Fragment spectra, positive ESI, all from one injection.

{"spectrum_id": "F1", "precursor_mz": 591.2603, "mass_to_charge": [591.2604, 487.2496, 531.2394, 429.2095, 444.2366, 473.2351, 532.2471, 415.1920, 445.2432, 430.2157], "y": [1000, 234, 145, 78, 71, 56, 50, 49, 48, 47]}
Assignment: Ion formula probably C35H35N4O5+. Collision energy 27.5.
Annotated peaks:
- 591.2604 = C35H35N4O5+ precursor
- 532.2471 = C33H32N4O3+•
- 531.2394 = C33H31N4O3+ (C2H4O2 lost)
- 473.2351 = C31H29N4O+
- 429.2095 = C29H25N4+
Possible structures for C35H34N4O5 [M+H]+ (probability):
- 0.07 C=CC1=C(C)C2=NC1=CC1=NC(=Cc3[nH]c(c(=C(O)CC(=O)OC)c3C)=CC3=NC(=C2)C(C)=C3CCC(=O)O)C(C=C)=C1C
- 0.05 C=Cc1c(C)c2cc3nc(c4c5nc(cc6[nH]c(cc1[nH]2)c(C)c6CC)C(C)=C5C(=O)OC(=O)C4)C1(CC1CC(=O)O)C3C
- 0.88 not listed

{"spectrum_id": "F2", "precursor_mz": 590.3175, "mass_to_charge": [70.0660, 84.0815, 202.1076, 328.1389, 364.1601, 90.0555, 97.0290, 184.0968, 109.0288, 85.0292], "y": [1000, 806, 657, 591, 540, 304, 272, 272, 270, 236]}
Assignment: Ion formula probably C28H48NO12+. Collision energy 27.5.
Annotated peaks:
- 202.1076 = C9H16NO4+
- 184.0968 = C9H14NO3+
- 109.0288 = C6H5O2+
- 97.0290 = C5H5O2+
- 90.0555 = C3H8NO2+
- 85.0292 = C4H5O2+
- 84.0815 = C5H10N+
- 70.0660 = C4H8N+

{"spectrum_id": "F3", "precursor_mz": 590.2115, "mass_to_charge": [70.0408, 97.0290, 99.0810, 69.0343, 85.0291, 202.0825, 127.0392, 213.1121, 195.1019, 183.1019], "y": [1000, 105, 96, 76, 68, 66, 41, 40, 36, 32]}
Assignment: Fragments with one fitting formula: 99.0810 C6H11O+, 97.0290 C5H5O2+. Formula: undetermined. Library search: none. Collision energy 27.5.

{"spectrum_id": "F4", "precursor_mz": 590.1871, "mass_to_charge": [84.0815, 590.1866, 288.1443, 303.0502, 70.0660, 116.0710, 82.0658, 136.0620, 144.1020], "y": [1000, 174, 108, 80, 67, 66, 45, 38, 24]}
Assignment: Formula candidates: C28H32NO13+ 0.86. If C28H32NO13+: peaks explained: 303.0502 C15H11O7+, 288.1443 C13H22NO6+. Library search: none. Collision energy 27.5.

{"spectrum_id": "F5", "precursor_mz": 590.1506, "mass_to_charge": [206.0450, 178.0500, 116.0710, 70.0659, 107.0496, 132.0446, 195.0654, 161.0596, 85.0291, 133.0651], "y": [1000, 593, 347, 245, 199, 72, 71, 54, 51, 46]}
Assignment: Formula candidates: C27H28NO14+ 0.89. If C27H28NO14+: fragments: 206.0450 C10H8NO4+, 195.0654 C10H11O4+, 178.0500 C9H8NO3+, 161.0596 C10H9O2+, 133.0651 C9H9O+, 107.0496 C7H7O+, 85.0291 C4H5O2+. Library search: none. Collision energy 27.5.

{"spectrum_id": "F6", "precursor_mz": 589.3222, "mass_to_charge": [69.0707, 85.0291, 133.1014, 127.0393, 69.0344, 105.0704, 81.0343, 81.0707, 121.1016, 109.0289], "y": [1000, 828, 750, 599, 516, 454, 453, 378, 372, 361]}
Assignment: Ion C29H49O12+, likely [M+H]+ of C29H48O12; structure open. Collision energy 27.5.
Annotated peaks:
- 133.1014 = C10H13+
- 127.0393 = C6H7O3+
- 121.1016 = C9H13+
- 109.0289 = C6H5O2+
- 105.0704 = C8H9+
- 85.0291 = C4H5O2+
- 81.0707 = C6H9+
- 81.0343 = C5H5O+
- 69.0707 = C5H9+
- 69.0344 = C4H5O+

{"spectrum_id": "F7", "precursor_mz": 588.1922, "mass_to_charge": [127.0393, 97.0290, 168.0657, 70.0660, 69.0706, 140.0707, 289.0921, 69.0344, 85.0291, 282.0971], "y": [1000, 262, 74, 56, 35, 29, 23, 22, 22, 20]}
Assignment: Ion formula probably C25H34NO15+. Collision energy 27.5.
Annotated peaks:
- 168.0657 = C8H10NO3+
- 127.0393 = C6H7O3+
- 97.0290 = C5H5O2+

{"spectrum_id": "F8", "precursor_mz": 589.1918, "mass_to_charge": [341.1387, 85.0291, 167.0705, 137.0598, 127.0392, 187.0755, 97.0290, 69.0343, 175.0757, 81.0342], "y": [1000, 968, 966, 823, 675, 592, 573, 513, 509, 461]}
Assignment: Fragments with one fitting formula: 127.0392 C6H7O3+, 97.0290 C5H5O2+, 85.0291 C4H5O2+. Formula: undetermined. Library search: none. Collision energy 27.5.

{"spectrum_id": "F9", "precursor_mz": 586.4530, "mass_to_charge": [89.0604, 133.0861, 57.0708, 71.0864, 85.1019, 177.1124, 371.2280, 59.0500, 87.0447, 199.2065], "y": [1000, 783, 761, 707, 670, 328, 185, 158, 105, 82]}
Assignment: [M+NH4]+ of C29H60O10; a weak lead is CCCCCCCCCCCOCCOCCOCCOCCOCCOCCOCCOCCOCCO or something close to it. Class: Organooxygen compounds. Collision energy 27.5.
Annotated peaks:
- 371.2280 = C16H35O9+
- 199.2065 = C13H27O+
- 177.1124 = C8H17O4+
- 133.0861 = C6H13O3+
- 89.0604 = C4H9O2+
- 87.0447 = C4H7O2+
- 85.1019 = C6H13+
- 71.0864 = C5H11+
- 59.0500 = C3H7O+
- 57.0708 = C4H9+
Possible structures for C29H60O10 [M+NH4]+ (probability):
- 0.60 CCCCCCCCCCCOCCOCCOCCOCCOCCOCCOCCOCCOCCO
- 0.40 not listed

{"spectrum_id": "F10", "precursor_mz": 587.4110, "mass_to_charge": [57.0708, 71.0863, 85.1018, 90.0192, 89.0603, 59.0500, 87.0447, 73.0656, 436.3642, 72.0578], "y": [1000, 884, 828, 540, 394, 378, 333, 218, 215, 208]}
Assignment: Fragments with one fitting formula: 89.0603 C4H9O2+, 87.0447 C4H7O2+, 85.1018 C6H13+. Often a marker: 89.0603 (polyethylene glycol unit); isomers are possible. Formula: undetermined. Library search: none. Collision energy 27.5.

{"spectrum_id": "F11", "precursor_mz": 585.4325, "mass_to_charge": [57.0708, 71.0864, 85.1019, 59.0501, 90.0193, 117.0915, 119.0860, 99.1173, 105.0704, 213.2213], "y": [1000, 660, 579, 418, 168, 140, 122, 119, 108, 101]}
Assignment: Fragments with one fitting formula: 119.0860 C9H11+, 117.0915 C6H13O2+, 105.0704 C8H9+, 99.1173 C7H15+. Formula: undetermined. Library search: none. Collision energy 27.5.

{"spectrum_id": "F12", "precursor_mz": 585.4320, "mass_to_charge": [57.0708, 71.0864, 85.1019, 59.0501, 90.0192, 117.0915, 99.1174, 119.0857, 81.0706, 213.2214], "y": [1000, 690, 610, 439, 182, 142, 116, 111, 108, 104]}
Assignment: Fragments with one fitting formula: 119.0857 C9H11+, 117.0915 C6H13O2+, 99.1174 C7H15+, 85.1019 C6H13+. Formula: undetermined. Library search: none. Collision energy 27.5.

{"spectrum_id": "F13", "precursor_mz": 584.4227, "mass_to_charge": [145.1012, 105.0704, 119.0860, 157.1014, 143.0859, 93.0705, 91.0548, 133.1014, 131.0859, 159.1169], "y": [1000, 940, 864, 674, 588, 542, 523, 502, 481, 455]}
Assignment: Fragments with one fitting formula: 159.1169 C12H15+, 157.1014 C12H13+, 145.1012 C11H13+, 143.0859 C11H11+, 133.1014 C10H13+, 131.0859 C10H11+, 119.0860 C9H11+, 105.0704 C8H9+, 93.0705 C7H9+, 91.0548 C7H7+. Often a marker: 91.0548 (benzyl or tropylium); isomers are possible. Formula: undetermined. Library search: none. Collision energy 27.5.

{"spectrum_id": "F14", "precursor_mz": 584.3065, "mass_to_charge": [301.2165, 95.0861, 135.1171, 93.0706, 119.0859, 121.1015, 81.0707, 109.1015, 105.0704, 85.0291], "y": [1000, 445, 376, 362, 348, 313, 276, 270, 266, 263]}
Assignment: [M+NH4]+ of C29H42O11; probably C=C1CCC2C(C)(COC3OC(COC(=O)CC(=O)O)C(O)C(O)C3O)CCCC2(C)C1CCC1=CCOC1=O or a near isomer. Class: Prenol lipids. Collision energy 27.5.
Annotated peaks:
- 301.2165 = C20H29O2+
- 135.1171 = C10H15+
- 121.1015 = C9H13+
- 119.0859 = C9H11+
- 109.1015 = C8H13+
- 105.0704 = C8H9+
- 95.0861 = C7H11+
- 93.0706 = C7H9+
- 85.0291 = C4H5O2+
- 81.0707 = C6H9+
Possible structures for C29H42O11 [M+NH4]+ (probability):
- 0.18 C=C1CCC2C(C)(COC3OC(COC(=O)CC(=O)O)C(O)C(O)C3O)CCCC2(C)C1CCC1=CCOC1=O
- 0.82 not listed

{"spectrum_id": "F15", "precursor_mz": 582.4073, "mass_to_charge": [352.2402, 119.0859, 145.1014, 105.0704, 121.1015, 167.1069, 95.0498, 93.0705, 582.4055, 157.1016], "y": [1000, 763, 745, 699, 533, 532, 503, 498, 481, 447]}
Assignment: Fragments with one fitting formula: 157.1016 C12H13+, 145.1014 C11H13+, 121.1015 C9H13+, 119.0859 C9H11+, 105.0704 C8H9+, 95.0498 C6H7O+, 93.0705 C7H9+. Formula: undetermined. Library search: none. Collision energy 27.5.

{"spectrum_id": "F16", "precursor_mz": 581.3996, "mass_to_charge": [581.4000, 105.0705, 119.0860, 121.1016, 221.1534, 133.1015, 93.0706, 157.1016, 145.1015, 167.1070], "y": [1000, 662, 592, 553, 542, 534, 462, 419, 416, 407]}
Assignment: Ion C40H53O3+, likely [M+H]+ of C40H52O3; structure open. Collision energy 27.5.
Annotated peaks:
- 581.4000 = C40H53O3+ precursor
- 221.1534 = C14H21O2+
- 167.1070 = C10H15O2+
- 157.1016 = C12H13+
- 145.1015 = C11H13+
- 133.1015 = C10H13+
- 121.1016 = C9H13+
- 119.0860 = C9H11+
- 105.0705 = C8H9+
- 93.0706 = C7H9+

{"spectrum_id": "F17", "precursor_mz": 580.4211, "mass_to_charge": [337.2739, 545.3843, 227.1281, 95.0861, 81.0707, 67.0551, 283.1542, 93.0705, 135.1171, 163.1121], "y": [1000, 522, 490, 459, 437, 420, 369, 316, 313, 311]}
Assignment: Ion formula probably C33H58NO7+. Collision energy 27.5.
Annotated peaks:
- 545.3843 = C33H53O6+ (H2O + NH3 lost)
- 337.2739 = C21H37O3+
- 283.1542 = C15H23O5+
- 227.1281 = C12H19O4+
- 163.1121 = C11H15O+
- 135.1171 = C10H15+
- 95.0861 = C7H11+
- 93.0705 = C7H9+
- 81.0707 = C6H9+
- 67.0551 = C5H7+

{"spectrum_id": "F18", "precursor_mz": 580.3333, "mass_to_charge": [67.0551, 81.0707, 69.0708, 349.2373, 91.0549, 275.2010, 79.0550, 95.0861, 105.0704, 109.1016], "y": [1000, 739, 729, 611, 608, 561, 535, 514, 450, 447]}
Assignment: Fragments with one fitting formula: 109.1016 C8H13+, 105.0704 C8H9+, 95.0861 C7H11+, 91.0549 C7H7+. Often a marker: 91.0549 (benzyl or tropylium); isomers are possible. Formula: undetermined. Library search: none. Collision energy 27.5.

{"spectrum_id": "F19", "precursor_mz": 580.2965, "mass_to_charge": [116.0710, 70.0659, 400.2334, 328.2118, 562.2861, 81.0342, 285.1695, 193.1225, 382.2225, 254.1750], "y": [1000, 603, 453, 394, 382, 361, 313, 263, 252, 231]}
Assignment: Ion formula probably C26H46NO13+. Collision energy 27.5.
Annotated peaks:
- 562.2861 = C26H44NO12+ (H2O lost)
- 400.2334 = C20H34NO7+
- 382.2225 = C20H32NO6+
- 328.2118 = C17H30NO5+
- 285.1695 = C15H25O5+
- 254.1750 = C14H24NO3+
- 193.1225 = C12H17O2+
- 116.0710 = C5H10NO2+
- 81.0342 = C5H5O+
- 70.0659 = C4H8N+

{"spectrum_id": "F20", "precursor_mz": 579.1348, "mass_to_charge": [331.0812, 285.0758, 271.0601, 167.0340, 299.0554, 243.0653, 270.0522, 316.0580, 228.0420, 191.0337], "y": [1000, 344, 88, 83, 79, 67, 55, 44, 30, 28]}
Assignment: [M+H]+ of C26H26O15; a weak lead is tricin 7-(6-malonylglucoside), COc1cc(-c2cc(=O)c3c(O)cc(OC4OC(COC(=O)CC(=O)O)C(O)C(O)C4O)cc3o2)cc(OC)c1O or something close to it. Collision energy 27.5.
Annotated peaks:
- 331.0812 = C17H15O7+
- 299.0554 = C16H11O6+
- 285.0758 = C16H13O5+
- 271.0601 = C15H11O5+
- 243.0653 = C14H11O4+
- 167.0340 = C8H7O4+

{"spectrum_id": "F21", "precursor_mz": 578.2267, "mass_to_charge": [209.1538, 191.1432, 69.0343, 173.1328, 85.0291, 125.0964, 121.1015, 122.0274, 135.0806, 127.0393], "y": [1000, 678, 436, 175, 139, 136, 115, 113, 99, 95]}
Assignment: Fragments with one fitting formula: 173.1328 C13H17+, 135.0806 C9H11O+, 127.0393 C6H7O3+, 125.0964 C8H13O+, 121.1015 C9H13+. Formula: undetermined. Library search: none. Collision energy 27.5.

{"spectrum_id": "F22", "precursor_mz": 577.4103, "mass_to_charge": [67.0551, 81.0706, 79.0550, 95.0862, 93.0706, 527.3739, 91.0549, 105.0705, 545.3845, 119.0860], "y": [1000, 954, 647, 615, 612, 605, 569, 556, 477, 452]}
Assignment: Ion C34H57O7+, likely [M+H]+ of C34H56O7; structure open. Collision energy 27.5.
Annotated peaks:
- 545.3845 = C33H53O6+ (CH4O lost)
- 527.3739 = C33H51O5+ (CH6O2 lost)
- 119.0860 = C9H11+
- 105.0705 = C8H9+
- 95.0862 = C7H11+
- 93.0706 = C7H9+
- 91.0549 = C7H7+
- 81.0706 = C6H9+
- 79.0550 = C6H7+
- 67.0551 = C5H7+

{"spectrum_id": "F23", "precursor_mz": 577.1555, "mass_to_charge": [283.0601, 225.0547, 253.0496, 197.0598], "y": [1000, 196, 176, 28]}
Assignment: [M+H]+ of C27H28O14; a weak lead is O=c1c(-c2ccc3c(c2)OCO3)coc2cc(OC3OC(COC4OCC(O)(CO)C4O)C(O)C(O)C3O)ccc12 or something close to it. Class: Isoflavonoids. Collision energy 27.5.
Annotated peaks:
- 283.0601 = C16H11O5+
- 253.0496 = C15H9O4+
- 225.0547 = C14H9O3+
Possible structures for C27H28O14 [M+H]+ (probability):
- 0.53 O=c1c(-c2ccc3c(c2)OCO3)coc2cc(OC3OC(COC4OCC(O)(CO)C4O)C(O)C(O)C3O)ccc12
- 0.16 O=c1c(-c2ccc3c(c2)OCO3)coc2cc(OC3OC(COC4OCC(O)C(O)C4O)C(O)C(O)C3O)ccc12
- 0.31 not listed

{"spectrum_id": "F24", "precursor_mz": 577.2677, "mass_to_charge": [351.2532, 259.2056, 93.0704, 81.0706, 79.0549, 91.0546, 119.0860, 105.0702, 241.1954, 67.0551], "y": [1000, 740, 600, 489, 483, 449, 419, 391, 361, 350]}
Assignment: A weak lead: SQMG 18:4, C27H44O11S, [M+H]+. Collision energy 27.5.
Annotated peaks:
- 351.2532 = C21H35O4+
- 259.2056 = C18H27O+
- 241.1954 = C18H25+
- 119.0860 = C9H11+
- 105.0702 = C8H9+
- 93.0704 = C7H9+
- 91.0546 = C7H7+
- 81.0706 = C6H9+
- 79.0549 = C6H7+
- 67.0551 = C5H7+

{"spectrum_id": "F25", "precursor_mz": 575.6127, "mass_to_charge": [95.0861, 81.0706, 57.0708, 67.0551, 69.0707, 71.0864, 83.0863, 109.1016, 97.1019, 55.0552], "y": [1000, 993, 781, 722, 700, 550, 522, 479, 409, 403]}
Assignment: Ion formula probably C40H79O+. Collision energy 27.5.
Annotated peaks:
- 109.1016 = C8H13+
- 97.1019 = C7H13+
- 95.0861 = C7H11+
- 83.0863 = C6H11+
- 81.0706 = C6H9+
- 71.0864 = C5H11+
- 69.0707 = C5H9+
- 67.0551 = C5H7+
- 57.0708 = C4H9+
- 55.0552 = C4H7+

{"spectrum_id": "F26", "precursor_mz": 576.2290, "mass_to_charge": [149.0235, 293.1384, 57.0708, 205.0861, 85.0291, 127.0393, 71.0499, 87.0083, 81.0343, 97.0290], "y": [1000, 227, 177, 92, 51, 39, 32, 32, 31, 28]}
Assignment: Ion C25H38NO14+, likely [M+NH4]+ of C25H34O14; structure open. Collision energy 27.5.
Annotated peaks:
- 293.1384 = C16H21O5+
- 205.0861 = C12H13O3+
- 149.0235 = C8H5O3+
- 85.0291 = C4H5O2+
- 57.0708 = C4H9+

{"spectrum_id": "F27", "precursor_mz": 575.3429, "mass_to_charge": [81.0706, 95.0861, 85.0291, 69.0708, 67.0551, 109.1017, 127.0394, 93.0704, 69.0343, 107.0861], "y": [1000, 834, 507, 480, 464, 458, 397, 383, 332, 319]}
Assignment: Ion C29H51O11+, likely [M+H]+ of C29H50O11; structure open. Class: Prenol lipids. Collision energy 27.5.
Annotated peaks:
- 127.0394 = C6H7O3+
- 109.1017 = C8H13+
- 107.0861 = C8H11+
- 95.0861 = C7H11+
- 93.0704 = C7H9+
- 85.0291 = C4H5O2+
- 81.0706 = C6H9+
- 69.0708 = C5H9+
- 69.0343 = C4H5O+
- 67.0551 = C5H7+

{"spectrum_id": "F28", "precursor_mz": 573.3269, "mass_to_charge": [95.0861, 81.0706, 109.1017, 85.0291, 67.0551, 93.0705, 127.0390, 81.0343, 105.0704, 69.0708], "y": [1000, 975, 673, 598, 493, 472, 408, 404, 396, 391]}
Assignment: Fragments with one fitting formula: 127.0390 C6H7O3+, 109.1017 C8H13+, 105.0704 C8H9+, 95.0861 C7H11+, 93.0705 C7H9+, 85.0291 C4H5O2+. Formula: undetermined. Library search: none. Collision energy 27.5.

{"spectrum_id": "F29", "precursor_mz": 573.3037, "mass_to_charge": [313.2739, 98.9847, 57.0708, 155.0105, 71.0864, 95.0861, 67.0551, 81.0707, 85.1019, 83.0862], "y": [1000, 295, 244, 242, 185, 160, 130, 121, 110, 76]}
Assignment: Probably LPI 16:0, C25H49O12P, as [M+H]+. Collision energy 27.5.
Annotated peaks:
- 313.2739 = C19H37O3+
- 155.0105 = C3H8O5P+
- 98.9847 = H4O4P+
- 95.0861 = C7H11+
- 85.1019 = C6H13+
- 83.0862 = C6H11+
- 81.0707 = C6H9+
- 71.0864 = C5H11+
- 67.0551 = C5H7+
- 57.0708 = C4H9+

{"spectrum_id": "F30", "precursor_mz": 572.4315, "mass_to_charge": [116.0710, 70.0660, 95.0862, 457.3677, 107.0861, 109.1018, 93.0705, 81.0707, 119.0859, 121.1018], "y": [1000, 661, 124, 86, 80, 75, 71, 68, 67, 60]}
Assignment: Ion formula probably C35H58NO5+. Collision energy 27.5.
Annotated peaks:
- 457.3677 = C30H49O3+
- 121.1018 = C9H13+
- 119.0859 = C9H11+
- 116.0710 = C5H10NO2+
- 109.1018 = C8H13+
- 107.0861 = C8H11+
- 95.0862 = C7H11+
- 93.0705 = C7H9+
- 81.0707 = C6H9+
- 70.0660 = C4H8N+

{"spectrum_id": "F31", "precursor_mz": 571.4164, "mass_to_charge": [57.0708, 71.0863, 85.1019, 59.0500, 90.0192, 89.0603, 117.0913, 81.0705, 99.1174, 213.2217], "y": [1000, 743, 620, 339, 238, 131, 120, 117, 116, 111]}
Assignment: Ion formula probably C30H60NaO8+. The call may need more than this one scan. Collision energy 27.5.
Annotated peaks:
- 213.2217 = C14H29O+
- 117.0913 = C6H13O2+
- 99.1174 = C7H15+
- 85.1019 = C6H13+
- 81.0705 = C6H9+
- 71.0863 = C5H11+
- 59.0500 = C3H7O+
- 57.0708 = C4H9+
Possible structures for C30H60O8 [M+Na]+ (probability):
- 0.10 CCCCCCCCCCCCCCCCCC(=O)OCCOCCOCCOCCOCCOCCO
- 0.90 not listed

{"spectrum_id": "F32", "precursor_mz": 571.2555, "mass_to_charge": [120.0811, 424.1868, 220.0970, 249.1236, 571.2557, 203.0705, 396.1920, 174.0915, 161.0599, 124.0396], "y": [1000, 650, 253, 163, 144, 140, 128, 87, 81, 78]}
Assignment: Ion C32H35N4O6+, likely [M+H]+ of C32H34N4O6; structure open. Collision energy 27.5.
Annotated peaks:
- 571.2557 = C32H35N4O6+ precursor
- 424.1868 = C23H26N3O5+
- 396.1920 = C22H26N3O4+
- 249.1236 = C13H17N2O3+
- 220.0970 = C12H14NO3+
- 203.0705 = C12H11O3+
- 174.0915 = C11H12NO+
- 161.0599 = C10H9O2+
- 124.0396 = C6H6NO2+
- 120.0811 = C8H10N+

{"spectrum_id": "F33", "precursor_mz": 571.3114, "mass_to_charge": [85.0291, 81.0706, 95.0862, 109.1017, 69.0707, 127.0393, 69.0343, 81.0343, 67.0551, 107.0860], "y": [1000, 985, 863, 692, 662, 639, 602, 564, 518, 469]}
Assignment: Fragments with one fitting formula: 127.0393 C6H7O3+, 109.1017 C8H13+, 107.0860 C8H11+, 95.0862 C7H11+, 85.0291 C4H5O2+. Formula: undetermined. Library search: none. Collision energy 27.5.

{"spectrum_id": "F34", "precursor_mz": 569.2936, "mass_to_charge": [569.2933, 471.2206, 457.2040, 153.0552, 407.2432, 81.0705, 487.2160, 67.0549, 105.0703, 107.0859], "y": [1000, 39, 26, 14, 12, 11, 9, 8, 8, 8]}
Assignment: Ion C27H46NaO11+, likely [M+Na]+ of C27H46O11; structure open. Collision energy 27.5.
Annotated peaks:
- 569.2933 = C27H46NaO11+ precursor
- 487.2160 = C21H36NaO11+ (C6H10 lost)
- 471.2206 = C21H36NaO10+ (C6H10O lost)
- 407.2432 = C23H35O6+
- 153.0552 = C8H9O3+
- 107.0859 = C8H11+
- 105.0703 = C8H9+
- 81.0705 = C6H9+
- 67.0549 = C5H7+

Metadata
Source given for the study: Pterocarpus macrocarpus
Mass spectrometer: Q Exactive
Project: Reference metabolome of Pterocarpus macrocarpus, several tissues, redundant spectra removed
